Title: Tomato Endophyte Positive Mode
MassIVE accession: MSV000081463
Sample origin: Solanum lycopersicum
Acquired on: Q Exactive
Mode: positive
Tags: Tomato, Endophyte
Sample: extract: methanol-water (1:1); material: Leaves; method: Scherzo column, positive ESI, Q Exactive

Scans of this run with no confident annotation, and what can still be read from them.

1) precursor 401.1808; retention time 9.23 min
243.138 0.178 <C16H19O2+>, 225.128 0.161 <C16H17O+>, 179.071 0.195 <C10H11O3+>, 175.112 0.148 <C12H15O+>, 169.101 0.140 <C13H13+>, 159.117 0.333 <C12H15+>, 157.101 0.291 <C12H13+>, 151.075 0.308 <C9H11O2+>, 147.117 0.173 <C11H15+>, 145.101 0.490 <C11H13+>, 143.086 0.164 <C11H11+>, 141.055 0.140 <C7H9O3+>, 137.096 0.165 <C9H13O+>, 135.117 0.249 <C10H15+>, 133.101 0.202 <C10H13+>, 131.086 0.178 <C10H11+>, 123.044 1.000 <C7H7O2+>, 121.101 0.297 <C9H13+>, 121.065 0.148 <C8H9O+>, 119.086 0.860 <C9H11+>, 109.101 0.213 <C8H13+>, 109.065 0.454 <C7H9O+>, 107.086 0.392 <C8H11+>, 105.070 0.461 <C8H9+>, 99.044 0.165 <C5H7O2+>, 97.028 0.155 <C5H5O2+>, 95.086 0.199 <C7H11+>, 95.049 0.316 <C6H7O+>, 93.070 0.406 <C7H9+>, 91.054 0.197 <C7H7+>, 87.008 0.202 <C3H3O3+>, 85.029 0.331 <C4H5O2+>, 83.049 0.161 <C5H7O+>, 81.070 0.635 <C6H9+>, 81.034 0.472 <C5H5O+>, 79.054 0.254 <C6H7+>
Likely formula C19H28O9 ([M+H]+, ion C19H29O9+).

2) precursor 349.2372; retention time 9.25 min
349.238 0.714 <precursor>, 275.200 0.868 <C18H27O2+ (C3H6O2 lost)>, 257.190 0.630 <C18H25O+ (C3H8O3 lost)>, 239.179 0.239 <C18H23+>, 197.132 0.111, 183.117 0.139 <C14H15+>, 173.132 0.127 <C13H17+>, 171.117 0.199 <C13H15+>, 163.112 0.171 <C11H15O+>, 159.117 0.369 <C12H15+>, 157.101 0.128 <C12H13+>, 149.096 0.391 <C10H13O+>, 147.117 0.392 <C11H15+>, 145.101 1.000 <C11H13+>, 143.086 0.147 <C11H11+>, 135.117 0.139 <C10H15+>, 133.101 0.457 <C10H13+>, 131.086 0.400 <C10H11+>, 125.096 0.191 <C8H13O+>, 121.101 0.227 <C9H13+>, 119.086 0.489 <C9H11+>, 117.070 0.203 <C9H9+>, 109.101 0.212 <C8H13+>, 109.065 0.129 <C7H9O+>, 107.086 0.886 <C8H11+>, 107.049 0.229 <C7H7O+>, 105.070 0.695 <C8H9+>, 97.101 0.158 <C7H13+>, 97.065 0.220 <C6H9O+>, 95.086 0.318 <C7H11+>, 95.049 0.123 <C6H7O+>, 93.070 0.556 <C7H9+>, 91.054 0.503 <C7H7+>, 83.086 0.125 <C6H11+>, 81.070 0.549 <C6H9+>, 79.054 0.750 <C6H7+>
A weak lead: MG 18:4;O, C21H34O5, [M+H-H2O]+.

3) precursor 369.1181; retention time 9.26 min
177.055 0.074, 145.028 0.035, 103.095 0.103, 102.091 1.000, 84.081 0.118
Low-mass fragments fit 102.091 C5H12NO+, 84.081 C5H10N+.

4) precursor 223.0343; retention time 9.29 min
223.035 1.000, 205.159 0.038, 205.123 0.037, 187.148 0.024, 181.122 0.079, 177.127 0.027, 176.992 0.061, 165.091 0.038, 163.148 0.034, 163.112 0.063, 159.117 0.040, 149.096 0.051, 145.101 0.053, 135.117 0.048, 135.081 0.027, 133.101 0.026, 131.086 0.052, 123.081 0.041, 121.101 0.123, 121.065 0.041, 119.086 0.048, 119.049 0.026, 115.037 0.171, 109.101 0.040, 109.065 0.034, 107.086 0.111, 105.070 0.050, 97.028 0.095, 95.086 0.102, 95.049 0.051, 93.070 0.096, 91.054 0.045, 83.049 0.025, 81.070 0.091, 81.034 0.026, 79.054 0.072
Tentative composition C5H13NaO6P+. Another ion of the same compound would help confirm this.

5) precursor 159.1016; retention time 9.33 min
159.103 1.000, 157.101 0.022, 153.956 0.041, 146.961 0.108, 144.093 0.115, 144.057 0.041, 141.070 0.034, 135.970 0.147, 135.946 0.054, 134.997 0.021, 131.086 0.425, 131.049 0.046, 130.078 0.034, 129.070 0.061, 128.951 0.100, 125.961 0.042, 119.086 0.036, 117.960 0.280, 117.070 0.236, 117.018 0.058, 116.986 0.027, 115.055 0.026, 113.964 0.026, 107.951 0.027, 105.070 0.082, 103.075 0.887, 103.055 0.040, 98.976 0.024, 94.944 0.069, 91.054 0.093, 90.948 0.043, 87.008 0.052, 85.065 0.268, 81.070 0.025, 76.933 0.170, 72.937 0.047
Likely formula C8H14O3 ([M+H]+, ion C8H15O3+).

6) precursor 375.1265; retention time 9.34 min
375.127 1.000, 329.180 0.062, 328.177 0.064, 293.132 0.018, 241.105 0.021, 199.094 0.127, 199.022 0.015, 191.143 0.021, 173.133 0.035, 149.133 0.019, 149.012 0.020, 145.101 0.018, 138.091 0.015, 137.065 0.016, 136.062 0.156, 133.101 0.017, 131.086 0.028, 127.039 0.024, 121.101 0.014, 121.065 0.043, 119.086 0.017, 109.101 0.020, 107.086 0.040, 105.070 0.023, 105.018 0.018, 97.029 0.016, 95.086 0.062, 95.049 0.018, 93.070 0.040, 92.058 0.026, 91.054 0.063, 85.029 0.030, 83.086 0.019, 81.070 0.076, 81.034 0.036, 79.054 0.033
Precursor loses C6H8O6 to 199.094. Low-mass fragments fit 173.133 C13H17+, 149.133 C11H17+, 145.101 C11H13+, 136.062 C5H6N5+, 133.101 C10H13+, 131.086 C10H11+, 121.101 C9H13+, 121.065 C8H9O+, 119.086 C9H11+, 109.101 C8H13+, 107.086 C8H11+, 105.070 C8H9+, 105.018 C3H5O4+, 97.029 C5H5O2+, 95.086 C7H11+, 95.049 C6H7O+, 93.070 C7H9+, 91.054 C7H7+, 85.029 C4H5O2+, 83.086 C6H11+, 81.070 C6H9+, 81.034 C5H5O+, 79.054 C6H7+. Commonly read as 136.062 (protonated adenine), 91.054 (benzyl or tropylium), though other structures fit.

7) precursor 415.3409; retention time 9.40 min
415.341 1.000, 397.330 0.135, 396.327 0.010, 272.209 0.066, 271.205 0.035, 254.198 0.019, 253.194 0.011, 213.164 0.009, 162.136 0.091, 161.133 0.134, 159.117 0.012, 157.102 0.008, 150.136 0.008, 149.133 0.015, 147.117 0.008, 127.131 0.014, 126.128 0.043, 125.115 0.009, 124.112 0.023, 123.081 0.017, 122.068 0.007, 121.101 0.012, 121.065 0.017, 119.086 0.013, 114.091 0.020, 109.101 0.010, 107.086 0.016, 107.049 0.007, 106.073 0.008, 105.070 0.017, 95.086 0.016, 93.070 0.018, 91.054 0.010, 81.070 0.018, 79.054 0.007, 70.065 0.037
Likely formula C27H43NO2 ([M+H]+, ion C27H44NO2+). Class: Steroids and steroid derivatives. The selected precursor is its M+1 isotope peak.

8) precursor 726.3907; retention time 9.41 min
447.347 0.100 <C28H47O4+>, 367.248 0.213 <C21H35O5+>, 349.238 0.618 <C21H33O4+>, 275.200 0.260 <C18H27O2+>, 269.175 1.000 <C15H25O4+>, 257.190 0.084 <C18H25O+>, 255.159 0.438 <C14H23O4+>, 195.138 0.099 <C12H19O2+>, 177.128 0.268 <C12H17O+>, 163.112 0.078 <C11H15O+>, 159.117 0.301 <C12H15+>, 149.133 0.188 <C11H17+>, 149.096 0.094 <C10H13O+>, 147.117 0.109 <C11H15+>, 145.101 0.134 <C11H13+>, 135.117 0.191 <C10H15+>, 133.101 0.218 <C10H13+>, 131.086 0.154 <C10H11+>, 121.101 0.156 <C9H13+>, 121.065 0.096 <C8H9O+>, 119.086 0.172 <C9H11+>, 117.070 0.116 <C9H9+>, 109.101 0.102 <C8H13+>, 107.086 0.257 <C8H11+>, 105.070 0.164 <C8H9+>, 97.065 0.134 <C6H9O+>, 97.029 0.109 <C5H5O2+>, 95.086 0.203 <C7H11+>, 93.070 0.379 <C7H9+>, 91.054 0.183 <C7H7+>, 91.039 0.087 <C3H7O3+>, 85.029 0.152 <C4H5O2+>, 83.086 0.097 <C6H11+>, 81.070 0.418 <C6H9+>, 81.034 0.080 <C5H5O+>, 79.054 0.224 <C6H7+>
Tentative composition C33H60NO16+.

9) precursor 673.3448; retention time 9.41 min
447.348 0.293 <C28H47O4+>, 417.356 0.364, 416.352 0.729, 413.217 0.338 <C21H33O8+>, 349.238 0.603 <C21H33O4+>, 275.200 0.681 <C18H27O2+>, 269.174 0.505 <C15H25O4+>, 195.138 0.309 <C12H19O2+>, 173.045 0.342 <C7H9O5+>, 161.133 0.261 <C12H17+>, 159.117 0.431 <C12H15+>, 149.133 0.346 <C11H17+>, 147.117 0.382 <C11H15+>, 145.101 0.362 <C11H13+>, 145.050 0.266 <C6H9O4+>, 135.117 0.260 <C10H15+>, 133.101 0.448 <C10H13+>, 131.086 0.449 <C10H11+>, 127.039 0.646 <C6H7O3+>, 121.101 0.329 <C9H13+>, 121.065 0.347 <C8H9O+>, 119.086 0.496 <C9H11+>, 117.070 0.292 <C9H9+>, 109.028 0.322 <C6H5O2+>, 107.086 0.461 <C8H11+>, 105.070 0.593 <C8H9+>, 97.028 0.959 <C5H5O2+>, 95.086 0.470 <C7H11+>, 93.070 0.664 <C7H9+>, 91.054 0.511 <C7H7+>, 85.029 1.000 <C4H5O2+>, 83.049 0.283 <C5H7O+>, 81.070 0.914 <C6H9+>, 81.034 0.900 <C5H5O+>, 79.054 0.519 <C6H7+>, 73.029 0.335 <C3H5O2+>
Tentative composition C33H53O14+.

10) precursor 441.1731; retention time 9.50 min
441.174 1.000 <precursor>, 423.164 0.049 <C19H28NaO9+ (H2O lost)>, 397.184 0.347 <C18H30NaO8+ (CO2 lost)>, 379.174 0.026 <C18H28NaO7+ (CH2O3 lost)>, 355.173 0.068 <C16H28NaO7+ (C3H2O3 lost)>, 289.053 0.462 <C9H14NaO9+>, 287.037 0.069 <C9H12NaO9+>, 245.063 0.080 <C8H14NaO7+>, 227.053 0.025 <C8H12NaO6+>, 203.052 0.020 <C6H12NaO6+>, 193.120 0.053 <C10H18NaO2+>, 174.113 0.060, 165.091 0.050 <C10H13O2+>, 156.102 0.029, 154.087 0.029, 147.044 0.021 <C9H7O2+>, 145.101 0.043 <C11H13+>, 133.101 0.028 <C10H13+>, 131.086 0.024 <C10H11+>, 121.065 0.071 <C8H9O+>, 119.086 0.048 <C9H11+>, 109.101 0.032 <C8H13+>, 109.065 0.021 <C7H9O+>, 107.086 0.049 <C8H11+>, 105.070 0.052 <C8H9+>, 100.076 0.053, 97.101 0.028 <C7H13+>, 97.029 0.029 <C5H5O2+>, 95.086 0.036 <C7H11+>, 93.070 0.051 <C7H9+>, 91.054 0.033 <C7H7+>, 86.060 0.033, 85.029 0.021 <C4H5O2+>, 81.070 0.051 <C6H9+>, 79.055 0.035 <C6H7+>, 70.065 0.032
Tentative composition C19H30NaO10+.

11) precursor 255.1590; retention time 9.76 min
255.157 0.329 <precursor>, 237.165 0.124, 213.164 0.178, 211.148 0.212, 199.112 0.119, 197.132 0.363, 195.117 0.091, 185.133 0.081, 182.109 0.099, 181.122 0.148 <C11H17O2+ (C3H6O2 lost)>, 171.117 0.111 <C13H15+ (CH8O4 lost)>, 169.101 0.127 <C13H13+ (CH10O4 lost)>, 163.112 0.123 <C11H15O+ (C3H8O3 lost)>, 157.101 0.107 <C12H13+ (C2H10O4 lost)>, 145.101 0.260 <C11H13+>, 143.085 0.108 <C11H11+>, 135.117 1.000 <C10H15+>, 135.081 0.090 <C9H11O+>, 133.101 0.117 <C10H13+>, 121.101 0.160 <C9H13+>, 119.086 0.165 <C9H11+>, 117.070 0.109 <C9H9+>, 109.101 0.100 <C8H13+>, 109.065 0.079 <C7H9O+>, 107.086 0.575 <C8H11+>, 105.070 0.115 <C8H9+>, 97.101 0.143 <C7H13+>, 97.065 0.235 <C6H9O+>, 95.086 0.142 <C7H11+>, 95.049 0.084 <C6H7O+>, 93.070 0.775 <C7H9+>, 91.054 0.254 <C7H7+>, 83.049 0.188 <C5H7O+>, 81.070 0.323 <C6H9+>, 81.034 0.086 <C5H5O+>, 79.054 0.650 <C6H7+>
Likely formula C14H22O4 ([M+H]+, ion C14H23O4+).

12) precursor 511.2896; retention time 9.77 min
511.293 0.573 <precursor>, 425.126 1.000, 349.238 0.962 <C21H33O4+>, 281.083 0.226, 275.200 0.990 <C18H27O2+>, 257.190 0.309 <C18H25O+>, 234.990 0.397, 173.133 0.215 <C13H17+>, 159.117 0.448 <C12H15+>, 149.096 0.257 <C10H13O+>, 147.117 0.378 <C11H15+>, 145.101 0.503 <C11H13+>, 137.096 0.214 <C9H13O+>, 135.117 0.207 <C10H15+>, 133.101 0.662 <C10H13+>, 131.086 0.431 <C10H11+>, 127.039 0.301 <C6H7O3+>, 121.101 0.410 <C9H13+>, 121.065 0.546 <C8H9O+>, 119.086 0.652 <C9H11+>, 117.070 0.242 <C9H9+>, 109.101 0.346 <C8H13+>, 109.029 0.205 <C6H5O2+>, 107.086 0.523 <C8H11+>, 105.070 0.667 <C8H9+>, 97.028 0.471 <C5H5O2+>, 95.086 0.548 <C7H11+>, 95.049 0.212 <C6H7O+>, 93.070 0.703 <C7H9+>, 91.054 0.677 <C7H7+>, 85.028 0.469 <C4H5O2+>, 83.086 0.250 <C6H11+>, 83.049 0.261 <C5H7O+>, 81.070 0.938 <C6H9+>, 81.034 0.694 <C5H5O+>, 79.054 0.581 <C6H7+>
Tentative composition C27H43O9+.

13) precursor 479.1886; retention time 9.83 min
479.189 1.000 <precursor>, 454.183 0.033, 453.179 0.058, 435.199 0.372 <C21H32NaO8+ (CO2 lost)>, 412.173 0.060 <C20H28O9+•>, 411.169 0.114, 393.190 0.112 <C19H30NaO7+ (C3H2O3 lost)>, 289.053 0.095 <C9H14NaO9+>, 285.136 0.027, 271.043 0.027 <C9H12NaO8+>, 245.063 0.030 <C8H14NaO7+>, 237.029 0.020, 231.136 0.069 <C13H20NaO2+>, 219.018 0.030, 212.172 0.025, 211.169 0.078 <C13H23O2+>, 193.158 0.052 <C13H21O+>, 176.152 0.026, 175.148 0.058 <C13H19+>, 137.096 0.024 <C9H13O+>, 136.120 0.026, 135.117 0.136 <C10H15+>, 133.101 0.040 <C10H13+>, 123.080 0.020 <C8H11O+>, 121.101 0.044 <C9H13+>, 121.065 0.028 <C8H9O+>, 119.086 0.067 <C9H11+>, 110.105 0.023, 109.101 0.128 <C8H13+>, 107.086 0.068 <C8H11+>, 105.070 0.037 <C8H9+>, 95.086 0.053 <C7H11+>, 93.070 0.043 <C7H9+>, 91.054 0.022 <C7H7+>, 81.070 0.042 <C6H9+>, 79.055 0.025 <C6H7+>
Tentative composition C22H32NaO10+.

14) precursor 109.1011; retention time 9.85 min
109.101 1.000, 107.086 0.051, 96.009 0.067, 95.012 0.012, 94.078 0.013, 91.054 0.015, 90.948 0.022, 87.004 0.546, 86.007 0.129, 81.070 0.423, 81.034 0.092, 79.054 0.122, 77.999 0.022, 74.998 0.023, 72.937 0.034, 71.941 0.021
Ion formula C8H13+; adduct and structure open. May be an in-source fragment.

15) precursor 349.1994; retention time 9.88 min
349.199 1.000 <precursor>, 275.200 0.164 <C18H27O2+ (H3NaO3 lost)>, 263.125 0.043 <C13H20NaO4+ (C5H10O lost)>, 257.190 0.102 <C18H25O+ (H5NaO4 lost)>, 239.180 0.034, 219.175 0.309 <C15H23O+>, 200.071 0.058, 185.133 0.030 <C14H17+>, 179.143 0.070 <C12H19O+>, 173.132 0.054 <C13H17+>, 171.117 0.033 <C13H15+>, 161.133 0.038 <C12H17+>, 159.117 0.117 <C12H15+>, 157.101 0.035 <C12H13+>, 149.096 0.042 <C10H13O+>, 147.117 0.085 <C11H15+>, 145.101 0.153 <C11H13+>, 135.117 0.056 <C10H15+>, 133.101 0.130 <C10H13+>, 131.086 0.140 <C10H11+>, 123.080 0.053 <C8H11O+>, 121.101 0.091 <C9H13+>, 121.065 0.116 <C8H9O+>, 119.086 0.190 <C9H11+>, 117.070 0.088 <C9H9+>, 109.101 0.066 <C8H13+>, 109.065 0.054 <C7H9O+>, 107.086 0.140 <C8H11+>, 105.070 0.206 <C8H9+>, 97.065 0.035 <C6H9O+>, 95.086 0.136 <C7H11+>, 93.070 0.176 <C7H9+>, 91.054 0.183 <C7H7+>, 83.086 0.030 <C6H11+>, 81.070 0.193 <C6H9+>, 79.054 0.153 <C6H7+>
Likely formula C18H30O5 ([M+Na]+, ion C18H30NaO5+). This scan alone may not settle the call.

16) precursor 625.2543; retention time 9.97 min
625.254 0.037 <precursor>, 488.173 0.027, 462.191 0.280 <C27H28NO6+>, 447.346 0.041, 351.087 0.657 <C20H15O6+>, 336.063 0.040, 325.107 1.000 <C19H17O5+>, 323.091 0.100 <C19H15O5+>, 310.083 0.026, 308.067 0.163 <C18H12O5+•>, 307.096 0.463 <C19H15O4+>, 299.127 0.027, 297.112 0.041 <C18H17O4+>, 293.080 0.246 <C18H13O4+>, 292.073 0.155 <C18H12O4+•>, 279.101 0.038, 278.057 0.052, 265.086 0.190 <C17H13O3+>, 264.078 0.042, 250.062 0.071, 247.075 0.030, 237.091 0.061 <C16H13O2+>, 233.060 0.089 <C16H9O2+>, 205.065 0.057 <C15H9O+>, 201.055 0.154 <C12H9O3+>, 186.031 0.029, 175.075 0.026, 175.040 0.027, 164.071 0.055 <C9H10NO2+>, 147.044 0.038, 138.091 0.054 <C8H12NO+>, 137.060 0.068 <C8H9O2+>, 121.065 0.375 <C8H9O+>, 103.054 0.026, 93.070 0.053 <C7H9+>, 91.054 0.039
[M+H]+ of C36H36N2O8; best candidate, uncertain: Grossamide or its isomer, COc1cc(C2Oc3c(OC)cc(C=CC(=O)NCCc4ccc(O)cc4)cc3C2C(=O)NCCc2ccc(O)cc2)ccc1O.
Candidates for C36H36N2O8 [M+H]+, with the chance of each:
Grossamide or its isomer, COc1cc(C2Oc3c(OC)cc(C=CC(=O)NCCc4ccc(O)cc4)cc3C2C(=O)NCCc2ccc(O)cc2)ccc1O (0.54)
COc1cc(C=C(C(=O)NCCc2ccc(O)cc2)C(=Cc2ccc(O)c(OC)c2)C(=O)NCCc2ccc(O)cc2)ccc1O (0.03)
something else (0.43)
